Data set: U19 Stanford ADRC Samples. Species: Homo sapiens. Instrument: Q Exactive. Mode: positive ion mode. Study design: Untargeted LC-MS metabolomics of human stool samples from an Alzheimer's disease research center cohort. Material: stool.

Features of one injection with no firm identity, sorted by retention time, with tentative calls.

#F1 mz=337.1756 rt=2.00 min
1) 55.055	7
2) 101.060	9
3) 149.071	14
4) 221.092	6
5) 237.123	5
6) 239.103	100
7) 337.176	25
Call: Fragments with one fitting formula: 101.060 C5H9O2+, 55.055 C4H7+. Formula candidates: C17H25N2O5+ 0.29.

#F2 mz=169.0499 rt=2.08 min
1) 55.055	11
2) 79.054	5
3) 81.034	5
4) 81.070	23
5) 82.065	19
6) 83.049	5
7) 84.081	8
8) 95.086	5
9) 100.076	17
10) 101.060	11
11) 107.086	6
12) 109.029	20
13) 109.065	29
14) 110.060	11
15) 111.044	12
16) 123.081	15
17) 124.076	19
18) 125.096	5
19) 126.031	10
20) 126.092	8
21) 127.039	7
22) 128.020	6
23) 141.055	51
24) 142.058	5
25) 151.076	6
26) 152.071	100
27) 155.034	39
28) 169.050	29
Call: C8H9O4+; most likely C8H8O4 as [M+H]+. No structure assigned. Estimated probability 0.74.
Peak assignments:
- 169.050 = C8H9O4+ precursor
- 155.034 = C7H7O4+ (loss of CH2)
- 141.055 = C7H9O3+ (loss of CO)
- 127.039 = C6H7O3+ (loss of C2H2O)
- 111.044 = C6H7O2+ (loss of C2H2O2)
- 109.029 = C6H5O2+ (loss of C2H4O2)
- 83.049 = C5H7O+ (loss of C3H2O3)
- 81.070 = C6H9+ (loss of C2O4)
- 81.034 = C5H5O+ (loss of C3H4O3)
- 79.054 = C6H7+ (loss of C2H2O4)
- 55.055 = C4H7+

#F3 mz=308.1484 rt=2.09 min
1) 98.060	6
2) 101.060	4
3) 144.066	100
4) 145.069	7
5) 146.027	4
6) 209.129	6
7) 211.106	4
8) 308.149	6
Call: Fragments with one fitting formula: 144.066 C6H10NO3+, 98.060 C5H8NO+.

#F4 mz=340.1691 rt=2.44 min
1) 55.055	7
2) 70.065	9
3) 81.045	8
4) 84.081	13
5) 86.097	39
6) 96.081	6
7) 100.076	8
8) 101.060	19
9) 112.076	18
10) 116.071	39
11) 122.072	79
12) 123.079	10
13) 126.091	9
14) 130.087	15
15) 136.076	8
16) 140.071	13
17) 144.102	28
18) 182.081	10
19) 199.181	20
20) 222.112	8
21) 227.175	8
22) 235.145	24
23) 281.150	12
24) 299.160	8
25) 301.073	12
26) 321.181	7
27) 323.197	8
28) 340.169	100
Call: Formula candidates: C16H26N3O3S+ 0.55. If right, neutral C16H25N3O3S, [M+H]+. Assuming C16H26N3O3S+: peaks explained: 235.145 C13H19N2O2+, 227.175 C12H23N2O2+, 222.112 C12H16NO3+, 199.181 C11H23N2O+, 182.081 C9H12NO3+, 144.102 C7H14NO2+, 140.071 C7H10NO2+, 136.076 C8H10NO+, 130.087 C6H12NO2+, 126.091 C7H12NO+, 122.072 C6H8N3+, 116.071 C5H10NO2+, 112.076 C6H10NO+, 101.060 C5H9O2+, 100.076 C5H10NO+, 96.081 C6H10N+, 86.097 C5H12N+, 84.081 C5H10N+, 81.045 C4H5N2+, 70.065 C4H8N+, 55.055 C4H7+.

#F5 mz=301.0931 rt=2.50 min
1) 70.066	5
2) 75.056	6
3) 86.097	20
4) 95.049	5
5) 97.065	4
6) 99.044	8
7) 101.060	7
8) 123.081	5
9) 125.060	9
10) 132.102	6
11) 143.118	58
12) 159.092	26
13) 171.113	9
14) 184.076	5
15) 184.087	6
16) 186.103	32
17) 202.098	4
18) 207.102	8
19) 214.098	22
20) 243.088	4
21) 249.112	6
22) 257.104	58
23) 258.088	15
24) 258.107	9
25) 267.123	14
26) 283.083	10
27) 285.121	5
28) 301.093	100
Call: Best ion formula, uncertain: C14H13N4O4+. This spectrum alone may not be enough to confirm it. Estimated probability 0.63.
Chance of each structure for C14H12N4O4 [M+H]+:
- 2-(7,8-dimethyl-2,4-dioxobenzo[g]pteridin-10-yl)acetic acid, Cc1cc2nc3c(=O)[nH]c(=O)nc-3n(CC(=O)O)c2cc1C, p=33%
- something else, p=67%
Peak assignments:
- 301.093 = C14H13N4O4+ precursor
- 283.083 = C14H11N4O3+ (loss of H2O)
- 258.088 = C13H12N3O3+ (loss of HNCO)
- 257.104 = C13H13N4O2+ (loss of CO2)
- 243.088 = C12H11N4O2+ (loss of C2H2O2)
- 214.098 = C12H12N3O+ (loss of C2HNO3)
- 202.098 = C11H12N3O+ (loss of C3HNO3)
- 186.103 = C11H12N3+
- 184.087 = C11H10N3+
- 184.076 = C12H10NO+
- 159.092 = C10H11N2+
- 125.060 = C7H9O2+
- 99.044 = C5H7O2+
- 97.065 = C6H9O+
- 95.049 = C6H7O+
- 75.056 = C2H7N2O+
- 70.066 = C4H8N+

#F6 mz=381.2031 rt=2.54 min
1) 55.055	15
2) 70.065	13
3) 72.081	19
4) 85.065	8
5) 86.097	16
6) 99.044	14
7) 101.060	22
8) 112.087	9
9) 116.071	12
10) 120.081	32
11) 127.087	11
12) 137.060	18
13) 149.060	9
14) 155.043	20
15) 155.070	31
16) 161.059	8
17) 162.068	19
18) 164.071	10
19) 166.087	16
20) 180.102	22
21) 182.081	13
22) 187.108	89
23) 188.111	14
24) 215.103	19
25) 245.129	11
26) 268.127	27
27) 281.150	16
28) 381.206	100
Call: Fragments with one fitting formula: 166.087 C9H12NO2+, 155.070 C8H11O3+, 137.060 C8H9O2+, 127.087 C6H11N2O+, 120.081 C8H10N+, 116.071 C5H10NO2+, 112.087 C5H10N3+, 101.060 C5H9O2+, 99.044 C5H7O2+, 86.097 C5H12N+, 85.065 C5H9O+, 72.081 C4H10N+, 70.065 C4H8N+, 55.055 C4H7+. Formula candidates: C19H29N2O6+ 0.21.

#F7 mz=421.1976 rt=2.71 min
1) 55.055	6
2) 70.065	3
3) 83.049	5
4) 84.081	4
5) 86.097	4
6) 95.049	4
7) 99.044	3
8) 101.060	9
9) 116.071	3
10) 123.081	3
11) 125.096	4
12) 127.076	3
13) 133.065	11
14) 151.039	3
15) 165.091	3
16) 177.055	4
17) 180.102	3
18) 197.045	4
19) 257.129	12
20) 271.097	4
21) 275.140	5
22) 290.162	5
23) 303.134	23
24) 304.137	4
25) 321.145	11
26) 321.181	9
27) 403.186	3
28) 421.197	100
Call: C21H29N2O7+; most likely C21H28N2O7 as [M+H]+. No structure assigned. Estimated probability 0.78.
Peak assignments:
- 421.197 = C21H29N2O7+ precursor
- 403.186 = C21H27N2O6+ (loss of H2O)
- 321.181 = C17H25N2O4+
- 321.145 = C16H21N2O5+
- 303.134 = C16H19N2O4+
- 275.140 = C15H19N2O3+
- 271.097 = C16H15O4+
- 257.129 = C15H17N2O2+
- 197.045 = C9H9O5+
- 180.102 = C10H14NO2+
- 177.055 = C10H9O3+
- 165.091 = C10H13O2+
- 151.039 = C8H7O3+
- 133.065 = C9H9O+
- 127.076 = C7H11O2+
- 125.096 = C8H13O+
- 123.081 = C8H11O+
- 116.071 = C5H10NO2+
- 101.060 = C5H9O2+
- 99.044 = C5H7O2+
- 95.049 = C6H7O+
- 86.097 = C5H12N+
- 84.081 = C5H10N+
- 83.049 = C5H7O+
- 70.065 = C4H8N+
- 55.055 = C4H7+

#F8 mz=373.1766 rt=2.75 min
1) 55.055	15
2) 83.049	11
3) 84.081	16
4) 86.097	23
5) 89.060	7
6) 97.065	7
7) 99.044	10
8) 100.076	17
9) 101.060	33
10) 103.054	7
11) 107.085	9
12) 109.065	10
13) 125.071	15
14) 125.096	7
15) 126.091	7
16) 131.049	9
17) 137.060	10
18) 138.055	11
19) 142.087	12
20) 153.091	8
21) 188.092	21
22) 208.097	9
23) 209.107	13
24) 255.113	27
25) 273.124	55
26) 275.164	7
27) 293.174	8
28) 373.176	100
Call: Formula candidates: C20H25N2O5+ 0.55. If right, neutral C20H24N2O5, [M+H]+. Assuming C20H25N2O5+: fragments: 275.164 C17H23O3+, 273.124 C15H17N2O3+, 255.113 C15H15N2O2+, 209.107 C14H13N2+, 208.097 C11H14NO3+, 188.092 C8H14NO4+, 153.091 C9H13O2+, 142.087 C7H12NO2+, 138.055 C7H8NO2+, 137.060 C8H9O2+, 131.049 C9H7O+, 126.091 C7H12NO+, 125.096 C8H13O+, 125.071 C6H9N2O+, 109.065 C7H9O+, 107.085 C8H11+, 103.054 C8H7+, 101.060 C5H9O2+, 100.076 C5H10NO+, 99.044 C5H7O2+, 97.065 C6H9O+, 86.097 C5H12N+, 84.081 C5H10N+, 83.049 C5H7O+, 55.055 C4H7+.

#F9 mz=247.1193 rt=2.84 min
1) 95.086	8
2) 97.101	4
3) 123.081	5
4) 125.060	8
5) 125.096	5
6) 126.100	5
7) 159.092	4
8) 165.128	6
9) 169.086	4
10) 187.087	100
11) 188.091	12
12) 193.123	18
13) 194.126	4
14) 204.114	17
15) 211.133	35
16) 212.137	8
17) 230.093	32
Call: C12H15N4O2+; most likely C12H14N4O2 as [M+H]+. No structure assigned. Estimated probability 0.81.
Chance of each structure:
- 2-amino-N-carbamoyl-3-(1H-indol-3-yl)propanamide, NC(=O)NC(=O)C(N)Cc1c[nH]c2ccccc12 as [M+H]+, p=14%
- 2-imino-5-(1H-indol-3-ylmethyl)-5H-1,3-oxazol-4-ol, N=C1N=C(O)C(Cc2c[nH]c3ccccc23)O1 as [M+NH4]+, p=9%
- something else, p=77%
Peak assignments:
- 230.093 = C12H12N3O2+ (loss of NH3)
- 204.114 = C11H14N3O+ (loss of HNCO)
- 187.087 = C11H11N2O+ (loss of CH4N2O)
- 159.092 = C10H11N2+ (loss of C2H4N2O2)
- 125.096 = C8H13O+
- 125.060 = C7H9O2+
- 123.081 = C8H11O+
- 95.086 = C7H11+

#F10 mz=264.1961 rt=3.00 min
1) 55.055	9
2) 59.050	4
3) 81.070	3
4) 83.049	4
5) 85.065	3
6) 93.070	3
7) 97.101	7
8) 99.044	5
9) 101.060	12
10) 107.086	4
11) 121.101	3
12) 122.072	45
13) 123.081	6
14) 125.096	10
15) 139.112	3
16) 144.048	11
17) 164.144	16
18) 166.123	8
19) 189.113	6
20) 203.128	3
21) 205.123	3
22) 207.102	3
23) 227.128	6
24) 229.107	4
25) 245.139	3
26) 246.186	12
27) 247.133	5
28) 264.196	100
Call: Best ion formula, uncertain: C16H26NO2+. Estimated probability 0.87.
Peak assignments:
- 264.196 = C16H26NO2+ precursor
- 246.186 = C16H24NO+ (loss of H2O)
- 205.123 = C13H17O2+ (loss of C3H9N)
- 166.123 = C10H16NO+ (loss of C6H10O)
- 164.144 = C11H18N+
- 139.112 = C9H15O+
- 125.096 = C8H13O+
- 123.081 = C8H11O+
- 121.101 = C9H13+
- 107.086 = C8H11+
- 101.060 = C5H9O2+
- 99.044 = C5H7O2+
- 97.101 = C7H13+
- 93.070 = C7H9+
- 85.065 = C5H9O+
- 83.049 = C5H7O+
- 81.070 = C6H9+
- 59.050 = C3H7O+
- 55.055 = C4H7+

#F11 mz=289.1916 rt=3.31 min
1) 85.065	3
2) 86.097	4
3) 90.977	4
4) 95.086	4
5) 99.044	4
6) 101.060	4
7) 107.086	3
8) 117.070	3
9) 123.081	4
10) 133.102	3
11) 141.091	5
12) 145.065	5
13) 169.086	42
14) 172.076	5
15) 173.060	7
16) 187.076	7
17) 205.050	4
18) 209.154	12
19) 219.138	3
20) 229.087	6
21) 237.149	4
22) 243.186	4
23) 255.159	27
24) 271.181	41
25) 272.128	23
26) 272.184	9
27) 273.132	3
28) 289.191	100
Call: Best ion formula, uncertain: C17H25N2O2+.

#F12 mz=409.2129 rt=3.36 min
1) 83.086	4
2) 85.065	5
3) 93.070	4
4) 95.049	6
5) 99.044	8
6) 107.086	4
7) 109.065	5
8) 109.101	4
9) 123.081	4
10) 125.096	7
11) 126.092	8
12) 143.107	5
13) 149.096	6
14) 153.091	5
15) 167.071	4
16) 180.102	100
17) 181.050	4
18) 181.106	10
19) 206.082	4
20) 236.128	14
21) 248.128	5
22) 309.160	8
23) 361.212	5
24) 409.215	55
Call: C24H29N2O4+; most likely C24H28N2O4 as [M+H]+. No structure assigned. Estimated probability 0.75.
Chance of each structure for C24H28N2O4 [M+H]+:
- O=C1C2C3C=CC(C3)C2C(=O)N1CCCCCCN1C(=O)C2C3C=CC(C3)C2C1=O, p=38%
- CC(CCCN1C(=O)C2C3C=CC(C3)C2C1=O)CN1C(=O)C2C3C=CC(C3)C2C1=O, p=4%
- something else, p=58%
Peak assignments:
- 409.215 = C24H29N2O4+ precursor
- 309.160 = C19H21N2O2+
- 248.128 = C14H18NO3+
- 236.128 = C13H18NO3+
- 206.082 = C11H12NO3+
- 181.050 = C9H9O4+
- 180.102 = C10H14NO2+
- 167.071 = C9H11O3+
- 153.091 = C9H13O2+
- 149.096 = C10H13O+
- 143.107 = C8H15O2+
- 126.092 = C7H12NO+
- 125.096 = C8H13O+
- 123.081 = C8H11O+
- 109.101 = C8H13+
- 109.065 = C7H9O+
- 107.086 = C8H11+
- 99.044 = C5H7O2+
- 95.049 = C6H7O+
- 93.070 = C7H9+
- 85.065 = C5H9O+
- 83.086 = C6H11+

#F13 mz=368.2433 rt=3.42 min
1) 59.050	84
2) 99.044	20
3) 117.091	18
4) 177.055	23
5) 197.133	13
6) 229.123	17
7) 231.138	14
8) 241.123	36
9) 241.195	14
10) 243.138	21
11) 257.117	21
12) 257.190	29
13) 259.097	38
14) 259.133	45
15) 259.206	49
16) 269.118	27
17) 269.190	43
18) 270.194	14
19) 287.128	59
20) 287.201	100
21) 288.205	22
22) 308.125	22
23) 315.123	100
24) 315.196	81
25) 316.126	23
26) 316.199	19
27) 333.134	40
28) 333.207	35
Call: C20H34NO5+; most likely C20H30O5 as [M+NH4]+. No structure assigned. Estimated probability 0.96.
Peak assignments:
- 333.207 = C20H29O4+ (loss of H2O + NH3)
- 315.196 = C20H27O3+ (loss of 2 H2O + NH3)
- 287.201 = C19H27O2+ (loss of CH7NO3)
- 269.190 = C19H25O+ (loss of CH9NO4)
- 259.206 = C18H27O+
- 257.190 = C18H25O+
- 241.195 = C18H25+
- 197.133 = C15H17+
- 177.055 = C10H9O3+
- 117.091 = C6H13O2+
- 99.044 = C5H7O2+
- 59.050 = C3H7O+

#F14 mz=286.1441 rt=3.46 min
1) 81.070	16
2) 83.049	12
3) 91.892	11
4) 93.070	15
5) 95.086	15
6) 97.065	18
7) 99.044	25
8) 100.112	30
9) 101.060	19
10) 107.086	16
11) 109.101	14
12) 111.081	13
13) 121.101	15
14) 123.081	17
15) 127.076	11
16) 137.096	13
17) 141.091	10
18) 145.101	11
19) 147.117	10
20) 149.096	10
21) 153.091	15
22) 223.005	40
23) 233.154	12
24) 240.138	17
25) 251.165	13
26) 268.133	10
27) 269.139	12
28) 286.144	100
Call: C17H20NO3+; most likely C17H19NO3 as [M+H]+. No structure assigned. Estimated probability 0.72.
Peak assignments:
- 286.144 = C17H20NO3+ precursor
- 268.133 = C17H18NO2+ (loss of H2O)
- 240.138 = C16H18NO+ (loss of CH2O2)
- 153.091 = C9H13O2+
- 149.096 = C10H13O+
- 147.117 = C11H15+
- 145.101 = C11H13+
- 141.091 = C8H13O2+
- 137.096 = C9H13O+
- 127.076 = C7H11O2+
- 123.081 = C8H11O+
- 121.101 = C9H13+
- 111.081 = C7H11O+
- 109.101 = C8H13+
- 107.086 = C8H11+
- 101.060 = C5H9O2+
- 100.112 = C6H14N+
- 99.044 = C5H7O2+
- 97.065 = C6H9O+
- 95.086 = C7H11+
- 93.070 = C7H9+
- 83.049 = C5H7O+
- 81.070 = C6H9+

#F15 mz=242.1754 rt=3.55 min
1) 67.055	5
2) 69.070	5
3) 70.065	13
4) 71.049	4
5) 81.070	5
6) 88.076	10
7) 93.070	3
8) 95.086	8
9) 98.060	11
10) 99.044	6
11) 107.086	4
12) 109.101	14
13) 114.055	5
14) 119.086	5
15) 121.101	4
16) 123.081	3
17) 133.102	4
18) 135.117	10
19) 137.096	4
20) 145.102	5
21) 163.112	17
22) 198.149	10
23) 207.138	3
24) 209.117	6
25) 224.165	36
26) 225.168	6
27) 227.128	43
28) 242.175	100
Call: Best ion formula, uncertain: C13H24NO3+. Estimated probability 0.84.
Peak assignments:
- 242.175 = C13H24NO3+ precursor
- 224.165 = C13H22NO2+ (loss of H2O)
- 207.138 = C13H19O2+ (loss of H2O + NH3)
- 198.149 = C11H20NO2+ (loss of C2H4O)
- 163.112 = C11H15O+ (loss of C2H9NO2)
- 145.102 = C11H13+ (loss of C2H11NO3)
- 137.096 = C9H13O+
- 135.117 = C10H15+
- 133.102 = C10H13+
- 123.081 = C8H11O+
- 121.101 = C9H13+
- 119.086 = C9H11+
- 114.055 = C5H8NO2+
- 109.101 = C8H13+
- 107.086 = C8H11+
- 99.044 = C5H7O2+
- 98.060 = C5H8NO+
- 95.086 = C7H11+
- 93.070 = C7H9+
- 88.076 = C4H10NO+
- 81.070 = C6H9+
- 71.049 = C4H7O+
- 70.065 = C4H8N+
- 69.070 = C5H9+
- 67.055 = C5H7+

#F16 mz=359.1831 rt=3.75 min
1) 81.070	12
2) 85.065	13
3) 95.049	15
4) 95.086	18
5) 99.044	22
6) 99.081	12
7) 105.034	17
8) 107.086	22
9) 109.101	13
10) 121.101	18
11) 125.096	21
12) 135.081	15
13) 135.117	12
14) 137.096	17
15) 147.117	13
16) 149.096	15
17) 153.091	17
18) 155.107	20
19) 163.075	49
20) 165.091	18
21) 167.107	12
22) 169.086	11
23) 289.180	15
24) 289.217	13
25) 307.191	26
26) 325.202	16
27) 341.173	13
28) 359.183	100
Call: Best ion formula, uncertain: C19H28NaO5+. Estimated probability 0.63.
Peak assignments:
- 359.183 = C19H28NaO5+ precursor
- 341.173 = C19H26NaO4+ (loss of H2O)
- 307.191 = C18H27O4+ (loss of CHNaO)
- 289.180 = C18H25O3+ (loss of CH3NaO2)
- 169.086 = C9H13O3+
- 167.107 = C10H15O2+
- 165.091 = C10H13O2+
- 163.075 = C10H11O2+
- 155.107 = C9H15O2+
- 153.091 = C9H13O2+
- 149.096 = C10H13O+
- 147.117 = C11H15+
- 137.096 = C9H13O+
- 135.117 = C10H15+
- 135.081 = C9H11O+
- 125.096 = C8H13O+
- 121.101 = C9H13+
- 109.101 = C8H13+
- 107.086 = C8H11+
- 105.034 = C7H5O+
- 99.081 = C6H11O+
- 99.044 = C5H7O2+
- 95.086 = C7H11+
- 95.049 = C6H7O+
- 85.065 = C5H9O+
- 81.070 = C6H9+

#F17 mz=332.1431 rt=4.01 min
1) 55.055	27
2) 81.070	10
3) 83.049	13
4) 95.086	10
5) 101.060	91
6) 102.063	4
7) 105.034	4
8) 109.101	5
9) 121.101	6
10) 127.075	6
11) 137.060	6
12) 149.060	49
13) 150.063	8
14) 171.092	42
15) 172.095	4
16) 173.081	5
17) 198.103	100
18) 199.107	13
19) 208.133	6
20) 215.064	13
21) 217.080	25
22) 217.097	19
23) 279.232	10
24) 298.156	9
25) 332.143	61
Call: Formula candidates: C17H22N3O2S+ 0.77. If right, neutral C17H21N3O2S, [M+H]+. Assuming C17H22N3O2S+: fragment formulas: 298.156 C17H20N3O2+, 217.097 C12H13N2O2+, 217.080 C12H13N2S+, 215.064 C12H11N2S+, 208.133 C12H18NO2+, 198.103 C12H12N3+, 171.092 C11H11N2+, 149.060 C9H9O2+, 137.060 C8H9O2+, 127.075 C7H11O2+, 121.101 C9H13+, 109.101 C8H13+, 105.034 C7H5O+, 101.060 C5H9O2+, 95.086 C7H11+, 83.049 C5H7O+, 81.070 C6H9+, 55.055 C4H7+.

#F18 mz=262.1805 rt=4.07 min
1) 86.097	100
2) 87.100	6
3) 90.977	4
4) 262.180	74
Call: C16H24NO2+; most likely C16H23NO2 as [M+H]+. No structure assigned. Estimated probability 0.86.
Chance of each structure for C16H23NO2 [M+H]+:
- O=C(CCCCc1ccc(O)cc1)N1CCCCC1 (in silico), p=20%
- something else, p=80%
Peak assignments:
- 262.180 = C16H24NO2+ precursor
- 86.097 = C5H12N+

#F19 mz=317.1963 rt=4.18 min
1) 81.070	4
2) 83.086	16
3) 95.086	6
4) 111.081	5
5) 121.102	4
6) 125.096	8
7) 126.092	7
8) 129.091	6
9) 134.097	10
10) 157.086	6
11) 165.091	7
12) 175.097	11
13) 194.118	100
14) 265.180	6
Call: Ion formula C16H29O6+; adduct and structure open. Another ion of the same compound would help confirm this. Some main peaks are unassigned, so the spectrum may be mixed.
